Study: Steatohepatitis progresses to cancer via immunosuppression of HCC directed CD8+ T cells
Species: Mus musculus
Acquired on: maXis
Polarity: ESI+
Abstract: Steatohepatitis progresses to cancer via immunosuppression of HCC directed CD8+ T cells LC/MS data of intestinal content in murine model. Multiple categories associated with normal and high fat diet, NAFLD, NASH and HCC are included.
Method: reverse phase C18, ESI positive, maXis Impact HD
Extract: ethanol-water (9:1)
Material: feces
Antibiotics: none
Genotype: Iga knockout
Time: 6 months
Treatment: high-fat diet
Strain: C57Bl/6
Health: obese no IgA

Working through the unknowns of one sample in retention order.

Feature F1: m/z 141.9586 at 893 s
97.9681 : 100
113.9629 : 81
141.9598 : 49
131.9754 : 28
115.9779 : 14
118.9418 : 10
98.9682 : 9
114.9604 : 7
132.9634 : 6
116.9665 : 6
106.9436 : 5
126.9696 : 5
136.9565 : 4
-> Reads as inorganic or metal-containing ion. Confidence 0.80.

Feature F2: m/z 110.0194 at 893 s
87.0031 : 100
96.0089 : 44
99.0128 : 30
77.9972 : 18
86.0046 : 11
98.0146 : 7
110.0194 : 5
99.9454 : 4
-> Likely magnesium adduct ion: MgC2H7O2Na+. Confidence 0.81.

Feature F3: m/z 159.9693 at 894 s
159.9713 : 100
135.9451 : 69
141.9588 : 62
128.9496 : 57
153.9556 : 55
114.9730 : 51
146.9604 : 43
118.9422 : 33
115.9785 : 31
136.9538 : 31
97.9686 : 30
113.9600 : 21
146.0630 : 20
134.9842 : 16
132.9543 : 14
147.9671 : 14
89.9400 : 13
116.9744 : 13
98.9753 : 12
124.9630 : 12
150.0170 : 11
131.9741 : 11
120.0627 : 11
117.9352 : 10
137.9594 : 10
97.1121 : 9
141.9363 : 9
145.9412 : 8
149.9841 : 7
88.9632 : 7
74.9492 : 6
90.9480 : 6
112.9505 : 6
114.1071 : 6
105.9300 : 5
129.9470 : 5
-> Reads as inorganic or metal-containing ion. Confidence 0.80.

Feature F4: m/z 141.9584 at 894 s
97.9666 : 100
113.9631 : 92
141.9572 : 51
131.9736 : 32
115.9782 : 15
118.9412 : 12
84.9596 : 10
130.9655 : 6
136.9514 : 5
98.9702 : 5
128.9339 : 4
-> Reads as inorganic or metal-containing ion. Confidence 0.80.

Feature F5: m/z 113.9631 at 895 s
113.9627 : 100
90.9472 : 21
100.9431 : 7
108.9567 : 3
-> Reads as inorganic or metal-containing ion. Confidence 0.80.

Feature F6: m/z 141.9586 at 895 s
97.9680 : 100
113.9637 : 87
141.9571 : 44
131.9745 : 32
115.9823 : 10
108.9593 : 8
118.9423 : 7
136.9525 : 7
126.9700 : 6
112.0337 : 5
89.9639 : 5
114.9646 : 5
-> Reads as inorganic or metal-containing ion. Confidence 0.80.

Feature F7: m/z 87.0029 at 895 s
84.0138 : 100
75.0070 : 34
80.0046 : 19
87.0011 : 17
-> Reads as inorganic or metal-containing ion. A better scan would help confirm this. Confidence 0.69.

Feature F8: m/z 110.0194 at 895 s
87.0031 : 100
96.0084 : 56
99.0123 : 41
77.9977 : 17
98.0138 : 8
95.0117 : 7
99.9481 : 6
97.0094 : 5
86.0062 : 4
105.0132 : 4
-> Likely magnesium adduct ion: MgC2H7O2Na+. Confidence 0.81.

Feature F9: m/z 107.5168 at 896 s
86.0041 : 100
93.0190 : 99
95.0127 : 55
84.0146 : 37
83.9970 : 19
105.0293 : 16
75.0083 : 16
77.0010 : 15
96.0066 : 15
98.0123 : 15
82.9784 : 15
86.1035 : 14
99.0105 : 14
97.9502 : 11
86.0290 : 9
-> No confident formula. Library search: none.

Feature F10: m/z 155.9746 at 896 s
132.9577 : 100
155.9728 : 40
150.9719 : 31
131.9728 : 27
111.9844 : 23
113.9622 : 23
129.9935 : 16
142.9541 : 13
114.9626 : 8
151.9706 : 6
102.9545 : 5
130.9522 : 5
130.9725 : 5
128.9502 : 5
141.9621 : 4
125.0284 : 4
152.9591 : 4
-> Reads as inorganic or metal-containing ion. Confidence 0.80.

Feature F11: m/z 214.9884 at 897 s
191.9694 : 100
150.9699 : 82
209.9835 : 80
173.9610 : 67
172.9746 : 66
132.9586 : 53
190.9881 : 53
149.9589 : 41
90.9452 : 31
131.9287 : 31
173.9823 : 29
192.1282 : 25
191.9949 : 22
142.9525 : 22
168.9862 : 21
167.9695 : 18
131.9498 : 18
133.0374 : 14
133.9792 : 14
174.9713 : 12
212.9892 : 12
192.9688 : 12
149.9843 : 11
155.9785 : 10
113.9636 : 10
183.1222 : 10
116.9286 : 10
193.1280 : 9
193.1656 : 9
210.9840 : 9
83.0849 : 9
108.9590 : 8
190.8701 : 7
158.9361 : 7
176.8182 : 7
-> Reads as inorganic or metal-containing ion. Confidence 0.80.

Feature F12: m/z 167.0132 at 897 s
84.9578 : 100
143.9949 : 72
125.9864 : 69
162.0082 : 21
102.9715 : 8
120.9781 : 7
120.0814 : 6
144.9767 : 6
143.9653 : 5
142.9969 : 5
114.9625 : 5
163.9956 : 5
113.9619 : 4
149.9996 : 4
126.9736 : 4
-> Reads as inorganic or metal-containing ion. Confidence 0.80.

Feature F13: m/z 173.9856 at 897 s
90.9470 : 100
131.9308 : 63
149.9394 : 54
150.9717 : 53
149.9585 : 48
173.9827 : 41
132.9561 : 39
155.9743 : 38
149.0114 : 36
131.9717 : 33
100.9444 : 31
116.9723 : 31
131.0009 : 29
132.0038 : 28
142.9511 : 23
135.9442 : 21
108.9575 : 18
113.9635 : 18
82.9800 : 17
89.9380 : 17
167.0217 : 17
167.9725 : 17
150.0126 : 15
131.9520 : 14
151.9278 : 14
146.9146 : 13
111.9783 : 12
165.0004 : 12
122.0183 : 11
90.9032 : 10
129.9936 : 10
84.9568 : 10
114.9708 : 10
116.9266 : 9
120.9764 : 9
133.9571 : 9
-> Reads as inorganic or metal-containing ion. A better scan would help confirm this. Confidence 0.78.

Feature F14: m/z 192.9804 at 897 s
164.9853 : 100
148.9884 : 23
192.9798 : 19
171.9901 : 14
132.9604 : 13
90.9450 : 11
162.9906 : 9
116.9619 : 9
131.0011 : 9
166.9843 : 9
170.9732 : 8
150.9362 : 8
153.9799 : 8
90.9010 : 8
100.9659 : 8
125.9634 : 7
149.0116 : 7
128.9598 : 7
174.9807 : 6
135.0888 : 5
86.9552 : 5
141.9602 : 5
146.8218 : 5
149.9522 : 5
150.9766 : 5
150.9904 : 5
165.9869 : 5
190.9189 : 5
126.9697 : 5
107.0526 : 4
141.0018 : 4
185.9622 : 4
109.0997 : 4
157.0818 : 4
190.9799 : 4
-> Reads as inorganic or metal-containing ion. Confidence 0.65.

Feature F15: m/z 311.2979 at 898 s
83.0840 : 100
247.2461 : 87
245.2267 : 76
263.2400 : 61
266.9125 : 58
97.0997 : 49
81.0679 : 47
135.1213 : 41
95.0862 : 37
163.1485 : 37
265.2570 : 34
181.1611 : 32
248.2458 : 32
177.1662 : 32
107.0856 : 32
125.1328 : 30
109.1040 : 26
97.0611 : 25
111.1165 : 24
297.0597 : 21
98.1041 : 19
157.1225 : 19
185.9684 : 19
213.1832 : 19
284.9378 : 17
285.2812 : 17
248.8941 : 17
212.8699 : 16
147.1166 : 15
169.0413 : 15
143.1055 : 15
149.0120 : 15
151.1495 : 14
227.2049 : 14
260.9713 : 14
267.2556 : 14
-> Small ions: 111.1165 C8H15+, 107.0856 C8H11+, 95.0862 C7H11+. No confident formula. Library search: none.
